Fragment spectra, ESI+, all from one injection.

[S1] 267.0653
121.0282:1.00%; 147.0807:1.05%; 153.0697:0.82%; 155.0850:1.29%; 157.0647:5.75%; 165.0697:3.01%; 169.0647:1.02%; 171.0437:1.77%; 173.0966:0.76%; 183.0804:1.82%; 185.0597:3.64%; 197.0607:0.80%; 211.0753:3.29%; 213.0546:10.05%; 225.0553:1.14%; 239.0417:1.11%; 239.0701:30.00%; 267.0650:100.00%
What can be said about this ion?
Likely formula C16H10O4 ([M+H]+, ion C16H11O4+). Retention 447 s.
Peaks: 267.0650 C16H11O4+ precursor; 239.0701 C15H11O3+ (loss of CO); 213.0546 C13H9O3+ (loss of C3H2O); 211.0753 C14H11O2+ (loss of C2O2); 185.0597 C12H9O2+ (loss of C4H2O2); 183.0804 C13H11O+ (loss of C3O3); 171.0437 C11H7O2+ (loss of C5H4O2); 165.0697 C13H9+

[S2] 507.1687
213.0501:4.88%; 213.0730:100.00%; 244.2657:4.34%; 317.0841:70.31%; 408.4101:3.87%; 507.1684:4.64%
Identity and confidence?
Best ion formula, uncertain: C19H32NaO14+. This scan alone may not settle the call. Retention 447 s.
Peaks: 507.1684 C19H32NaO14+ precursor; 317.0841 C11H18NaO9+; 213.0730 C8H14NaO5+

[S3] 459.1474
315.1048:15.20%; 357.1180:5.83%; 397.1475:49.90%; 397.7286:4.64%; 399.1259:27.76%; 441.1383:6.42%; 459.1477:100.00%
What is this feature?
Likely formula C18H28O12 ([M+Na]+, ion C18H28NaO12+). Retention 451 s.

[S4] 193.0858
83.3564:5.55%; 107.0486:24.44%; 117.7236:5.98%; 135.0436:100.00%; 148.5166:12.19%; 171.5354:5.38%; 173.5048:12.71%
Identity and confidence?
Ion formula C11H13O3+; adduct and structure open. Retention 456 s.
Possible structures for C11H12O3 [M+H]+ (probability): 0.31 Piperonyl acetone, CC(=O)CCc1ccc2c(c1)OCO2; 0.04 2,2-dimethyl-4H-1,3-benzodioxine-6-carbaldehyde, CC1(C)OCc2cc(C=O)ccc2O1; 0.65 none of these
Peaks: 135.0436 C8H7O2+ (loss of C3H6O); 107.0486 C7H7O+ (loss of C4H6O2)

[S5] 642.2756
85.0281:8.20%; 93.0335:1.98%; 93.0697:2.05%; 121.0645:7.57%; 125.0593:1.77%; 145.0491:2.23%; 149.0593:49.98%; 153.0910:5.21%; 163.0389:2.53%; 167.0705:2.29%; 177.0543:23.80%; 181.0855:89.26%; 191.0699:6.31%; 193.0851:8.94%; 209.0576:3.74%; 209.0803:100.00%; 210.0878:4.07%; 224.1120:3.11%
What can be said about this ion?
Likely formula C30H40O14 ([M+NH4]+, ion C30H44NO14+). Retention 458 s.
Peaks: 209.0803 C11H13O4+; 193.0851 C11H13O3+; 191.0699 C11H11O3+; 181.0855 C10H13O3+; 177.0543 C10H9O3+; 153.0910 C9H13O2+; 149.0593 C9H9O2+; 121.0645 C8H9O+; 85.0281 C4H5O2+

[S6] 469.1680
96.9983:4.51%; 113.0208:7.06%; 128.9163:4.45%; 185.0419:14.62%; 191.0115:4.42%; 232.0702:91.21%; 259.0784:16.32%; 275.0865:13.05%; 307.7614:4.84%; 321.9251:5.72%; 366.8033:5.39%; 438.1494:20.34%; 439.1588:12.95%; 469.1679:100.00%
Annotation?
Tentatively COc1cc(C=CCO)cc(OC)c1OC(CO)COC1OC(CO)C(O)C(O)C1O or a related isomer (C20H30O11, [M+Na]+). Retention 458 s.
Possible structures for C20H30O11 [M+Na]+ (probability): 0.63 COc1cc(C=CCO)cc(OC)c1OC(CO)COC1OC(CO)C(O)C(O)C1O; 0.37 none of these
Peaks: 469.1679 C20H30NaO11+ precursor; 438.1494 C19H27NaO10+•; 259.0784 C9H16NaO7+; 232.0702 C11H13NaO4+•; 185.0419 C6H10NaO5+; 113.0208 C3H6NaO3+

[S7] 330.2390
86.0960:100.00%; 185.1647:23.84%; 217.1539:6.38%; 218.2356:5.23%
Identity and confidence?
Tentatively Leu-Val-Val, CC(C)CC(N)C(=O)NC(C(=O)NC(C(=O)O)C(C)C)C(C)C or a related isomer (C16H31N3O4, [M+H]+). Retention 468 s.
Possible structures for C16H31N3O4 [M+H]+ (probability): 0.69 Leu-Val-Val, CC(C)CC(N)C(=O)NC(C(=O)NC(C(=O)O)C(C)C)C(C)C; 0.09 Ile-Val-Val, CCC(C)C(N)C(=O)NC(C(=O)NC(C(=O)O)C(C)C)C(C)C; 0.22 none of these
Peaks: 217.1539 C10H21N2O3+; 185.1647 C10H21N2O+; 86.0960 C5H12N+

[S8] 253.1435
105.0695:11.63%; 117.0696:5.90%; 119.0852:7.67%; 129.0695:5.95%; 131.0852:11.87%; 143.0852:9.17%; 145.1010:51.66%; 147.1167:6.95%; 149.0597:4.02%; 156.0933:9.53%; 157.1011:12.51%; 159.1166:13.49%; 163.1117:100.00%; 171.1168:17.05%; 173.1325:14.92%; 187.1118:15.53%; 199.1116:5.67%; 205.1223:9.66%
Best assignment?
Likely formula C14H20O4 ([M+H]+, ion C14H21O4+). Retention 470 s.
Peaks: 205.1223 C13H17O2+ (loss of CH4O2); 199.1116 C14H15O+ (loss of 3 H2O); 187.1118 C13H15O+ (loss of CH6O3); 173.1325 C13H17+ (loss of CH4O4); 171.1168 C13H15+ (loss of CH6O4); 163.1117 C11H15O+ (loss of C3H6O3); 159.1166 C12H15+ (loss of C2H6O4); 157.1011 C12H13+ (loss of C2H8O4); 149.0597 C9H9O2+; 147.1167 C11H15+; 145.1010 C11H13+; 143.0852 C11H11+; 131.0852 C10H11+; 129.0695 C10H9+; 119.0852 C9H11+; 117.0696 C9H9+; 105.0695 C8H9+

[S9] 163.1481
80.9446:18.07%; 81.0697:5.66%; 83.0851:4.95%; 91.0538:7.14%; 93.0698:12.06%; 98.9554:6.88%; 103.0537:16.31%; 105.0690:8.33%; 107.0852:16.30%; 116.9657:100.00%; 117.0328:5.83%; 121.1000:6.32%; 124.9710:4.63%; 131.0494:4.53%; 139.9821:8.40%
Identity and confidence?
Ion formula C12H19+; adduct and structure open. This scan alone may not settle the call. Some main peaks are unassigned, so the spectrum may be mixed. Retention 471 s.

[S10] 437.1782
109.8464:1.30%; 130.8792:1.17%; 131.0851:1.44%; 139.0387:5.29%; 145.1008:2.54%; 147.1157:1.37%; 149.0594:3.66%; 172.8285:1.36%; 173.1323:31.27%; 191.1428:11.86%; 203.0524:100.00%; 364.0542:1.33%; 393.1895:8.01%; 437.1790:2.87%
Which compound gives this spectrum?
Likely formula C20H30O9 ([M+Na]+, ion C20H30NaO9+). Retention 471 s.
Peaks: 437.1790 C20H30NaO9+ precursor; 203.0524 C6H12NaO6+; 191.1428 C13H19O+; 173.1323 C13H17+; 139.0387 C7H7O3+

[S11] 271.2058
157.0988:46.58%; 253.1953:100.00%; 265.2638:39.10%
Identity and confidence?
Likely formula C19H26O ([M+H]+, ion C19H27O+). Retention 473 s.

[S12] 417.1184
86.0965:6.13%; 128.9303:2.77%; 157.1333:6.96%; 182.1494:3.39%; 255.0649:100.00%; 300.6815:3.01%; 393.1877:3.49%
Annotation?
Likely formula C21H20O9 ([M+H]+, ion C21H21O9+). Retention 474 s.
Possible structures for C21H20O9 [M+H]+ (probability): 0.30 Daidzin, O=c1c(-c2ccc(O)cc2)coc2cc(OC3OC(CO)C(O)C(O)C3O)ccc12; 0.05 O=c1cc(-c2ccccc2)oc2cc(OC3OC(CO)C(O)C(O)C3O)cc(O)c12; 0.65 none of these
Peaks: 255.0649 C15H11O4+

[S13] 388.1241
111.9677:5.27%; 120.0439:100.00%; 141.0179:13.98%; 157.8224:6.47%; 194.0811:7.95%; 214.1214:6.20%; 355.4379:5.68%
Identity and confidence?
Likely formula C16H21NO10 ([M+H]+, ion C16H22NO10+). Retention 477 s.
Peaks: 214.1214 C14H16NO+; 194.0811 C10H12NO3+; 141.0179 C6H5O4+; 120.0439 C7H6NO+

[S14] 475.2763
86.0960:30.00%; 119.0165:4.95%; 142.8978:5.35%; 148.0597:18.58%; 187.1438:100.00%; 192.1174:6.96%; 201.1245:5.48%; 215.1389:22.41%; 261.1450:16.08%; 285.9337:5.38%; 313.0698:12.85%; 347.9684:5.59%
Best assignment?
Tentatively CCC(C)C(N)C(=O)NC(CC(C)C)C(=O)NC(C(=O)NC(CCC(=O)O)C(=O)O)C(C)O or a related isomer (C21H38N4O8, [M+H]+). Retention 480 s.
Peaks: 215.1389 C10H19N2O3+; 187.1438 C9H19N2O2+; 148.0597 C5H10NO4+; 86.0960 C5H12N+

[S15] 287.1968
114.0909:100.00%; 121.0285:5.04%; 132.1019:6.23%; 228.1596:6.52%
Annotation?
Tentatively 6-(6-acetamidohexanoylamino)hexanoic acid, CC(=O)NCCCCCC(=O)NCCCCCC(=O)O or a related isomer (C14H26N2O4, [M+H]+). Retention 484 s.
Possible structures for C14H26N2O4 [M+H]+ (probability): 0.41 6-(6-acetamidohexanoylamino)hexanoic acid, CC(=O)NCCCCCC(=O)NCCCCCC(=O)O; 0.08 2-(6-acetamidohexanoylamino)-4-methylpentanoic acid, CC(=O)NCCCCCC(=O)NC(CC(C)C)C(=O)O; 0.04 CC(=O)NCCCCNC(=O)CCCCCCC(=O)O (in silico); 0.47 none of these
Peaks: 228.1596 C12H22NO3+ (loss of C2H5NO); 132.1019 C6H14NO2+; 121.0285 C7H5O2+; 114.0909 C6H12NO+

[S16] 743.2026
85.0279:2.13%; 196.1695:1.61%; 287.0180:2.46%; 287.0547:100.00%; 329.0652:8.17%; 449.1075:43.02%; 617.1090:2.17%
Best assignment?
Tentatively Cyanidin-3-O-sambubioside-5-O-glucoside, OCC1OC(Oc2cc(O)cc3[o+]c(-c4ccc(O)c(O)c4)c(OC4OC(CO)C(O)C(O)C4OC4OCC(O)C(O)C4O)cc23)C(O)C(O)C1O or a related isomer (C32H39O20, [M]+). Retention 485 s.
Possible structures for C32H39O20 [M]+ (probability): 0.22 Cyanidin-3-O-sambubioside-5-O-glucoside, OCC1OC(Oc2cc(O)cc3[o+]c(-c4ccc(O)c(O)c4)c(OC4OC(CO)C(O)C(O)C4OC4OCC(O)C(O)C4O)cc23)C(O)C(O)C1O; 0.78 none of these
Peaks: 449.1075 C21H21O11+; 329.0652 C17H13O7+; 287.0547 C15H11O6+

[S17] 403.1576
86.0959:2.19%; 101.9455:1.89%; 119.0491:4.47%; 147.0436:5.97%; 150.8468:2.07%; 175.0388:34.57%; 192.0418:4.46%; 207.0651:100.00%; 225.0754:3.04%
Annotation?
Likely formula C16H28O10 ([M+Na]+, ion C16H28NaO10+). This scan alone may not settle the call. Retention 485 s.
Peaks: 207.0651 C11H11O4+; 175.0388 C10H7O3+; 147.0436 C9H7O2+; 119.0491 C8H7O+

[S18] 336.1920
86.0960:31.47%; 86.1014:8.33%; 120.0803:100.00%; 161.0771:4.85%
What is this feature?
Likely formula C17H25N3O4 ([M+H]+, ion C17H26N3O4+). Retention 485 s.
Possible structures for C17H25N3O4 [M+H]+ (probability): 0.24 Gly-Leu-Phe, CC(C)CC(NC(=O)CN)C(=O)NC(Cc1ccccc1)C(=O)O; 0.08 Leu-Phe-Gly, CC(C)CC(N)C(=O)NC(Cc1ccccc1)C(=O)NCC(=O)O; 0.07 Leu-Gly-Phe, CC(C)CC(N)C(=O)NCC(=O)NC(Cc1ccccc1)C(=O)O; 0.04 Phe-Ile-Gly, CCC(C)C(NC(=O)C(N)Cc1ccccc1)C(=O)NCC(=O)O; 0.57 none of these
Peaks: 120.0803 C8H10N+; 86.0960 C5H12N+

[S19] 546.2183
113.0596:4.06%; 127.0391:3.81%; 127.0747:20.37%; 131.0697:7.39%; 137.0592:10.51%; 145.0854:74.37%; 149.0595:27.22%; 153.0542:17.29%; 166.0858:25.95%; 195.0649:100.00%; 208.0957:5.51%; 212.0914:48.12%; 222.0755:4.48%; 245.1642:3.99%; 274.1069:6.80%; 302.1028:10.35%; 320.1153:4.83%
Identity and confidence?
Likely formula C24H35NO13 ([M+H]+, ion C24H36NO13+). Retention 488 s.
Peaks: 274.1069 C15H16NO4+; 222.0755 C11H12NO4+; 212.0914 C10H14NO4+; 208.0957 C11H14NO3+; 195.0649 C10H11O4+; 166.0858 C9H12NO2+; 153.0542 C8H9O3+; 149.0595 C9H9O2+; 145.0854 C7H13O3+; 137.0592 C8H9O2+; 131.0697 C6H11O3+; 127.0747 C7H11O2+; 113.0596 C6H9O2+

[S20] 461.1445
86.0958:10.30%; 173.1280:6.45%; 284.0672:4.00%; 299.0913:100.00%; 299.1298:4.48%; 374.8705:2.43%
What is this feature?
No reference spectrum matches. No formula scored well. Losses from the precursor: C6H10O5 to 299.0913. By mass alone: 173.1280 C8H17N2O2+, 86.0958 C5H12N+. Retention 489 s.

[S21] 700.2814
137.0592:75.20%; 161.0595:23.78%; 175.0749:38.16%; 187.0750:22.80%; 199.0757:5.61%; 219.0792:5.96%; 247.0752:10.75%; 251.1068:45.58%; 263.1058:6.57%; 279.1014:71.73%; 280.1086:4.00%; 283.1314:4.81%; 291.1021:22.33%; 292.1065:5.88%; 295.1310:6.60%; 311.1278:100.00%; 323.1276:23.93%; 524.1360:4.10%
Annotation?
Ion formula C32H46NO16+; adduct and structure open. Retention 493 s.
Peaks: 323.1276 C20H19O4+; 295.1310 C19H19O3+; 283.1314 C18H19O3+; 279.1014 C18H15O3+; 263.1058 C18H15O2+; 251.1068 C17H15O2+; 247.0752 C17H11O2+; 219.0792 C16H11O+; 199.0757 C13H11O2+; 187.0750 C12H11O2+; 175.0749 C11H11O2+; 161.0595 C10H9O2+; 137.0592 C8H9O2+

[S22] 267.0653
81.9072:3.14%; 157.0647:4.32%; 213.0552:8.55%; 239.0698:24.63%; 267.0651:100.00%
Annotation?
Likely formula C16H10O4 ([M+H]+, ion C16H11O4+). Retention 494 s.
Peaks: 267.0651 C16H11O4+ precursor; 239.0698 C15H11O3+ (loss of CO)

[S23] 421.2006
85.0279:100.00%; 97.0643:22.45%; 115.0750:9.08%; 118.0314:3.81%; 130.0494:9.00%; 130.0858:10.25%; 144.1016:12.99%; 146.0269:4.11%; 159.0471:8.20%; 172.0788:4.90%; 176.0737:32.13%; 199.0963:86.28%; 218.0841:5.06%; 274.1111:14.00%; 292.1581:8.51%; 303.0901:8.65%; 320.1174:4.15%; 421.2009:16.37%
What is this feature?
Likely formula C18H32N2O7S ([M+H]+, ion C18H33N2O7S+). Class: Carboxylic acids and derivatives. Retention 494 s.
Possible structures for C18H32N2O7S [M+H]+ (probability): 0.18 CCCC(CC(=O)OC(CC(=O)[O-])C[N+](C)(C)C)SCC(NC(C)=O)C(=O)O (in silico); 0.82 none of these
Peaks: 421.2009 C18H33N2O7S+ precursor; 218.0841 C9H16NO3S+; 199.0963 C10H15O4+; 176.0737 C7H14NO2S+; 172.0788 C8H14NOS+; 159.0471 C7H11O2S+; 146.0269 C5H8NO2S+; 144.1016 C7H14NO2+; 130.0858 C6H12NO2+; 130.0494 C5H8NO3+; 115.0750 C6H11O2+; 97.0643 C6H9O+; 85.0279 C4H5O2+

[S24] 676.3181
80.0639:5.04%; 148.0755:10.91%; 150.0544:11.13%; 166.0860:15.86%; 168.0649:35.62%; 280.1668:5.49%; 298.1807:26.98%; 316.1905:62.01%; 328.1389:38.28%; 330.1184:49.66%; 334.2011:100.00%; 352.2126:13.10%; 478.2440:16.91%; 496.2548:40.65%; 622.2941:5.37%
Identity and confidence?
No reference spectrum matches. No formula scored well. By mass alone: 168.0649 C8H10NO3+, 166.0860 C9H12NO2+. Retention 498 s.

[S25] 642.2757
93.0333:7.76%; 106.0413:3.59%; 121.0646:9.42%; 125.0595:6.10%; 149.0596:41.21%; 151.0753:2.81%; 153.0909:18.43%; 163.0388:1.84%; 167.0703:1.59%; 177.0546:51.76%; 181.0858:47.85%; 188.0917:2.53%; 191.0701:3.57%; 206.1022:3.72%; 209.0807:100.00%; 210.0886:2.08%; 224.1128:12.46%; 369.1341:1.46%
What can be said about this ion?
Likely formula C30H40O14 ([M+NH4]+, ion C30H44NO14+). Retention 500 s.
Peaks: 224.1128 C8H18NO6+; 209.0807 C11H13O4+; 181.0858 C10H13O3+; 177.0546 C10H9O3+; 153.0909 C9H13O2+; 149.0596 C9H9O2+; 125.0595 C7H9O2+; 121.0646 C8H9O+; 93.0333 C6H5O+

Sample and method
Species: Sorghum bicolor
Instrument: Orbitrap Fusion
Method: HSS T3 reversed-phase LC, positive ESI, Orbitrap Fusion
Material: root
Strain: accession PI56
Title: Sorghum Root Metabolomics
Keywords: Sorghum, root, plant
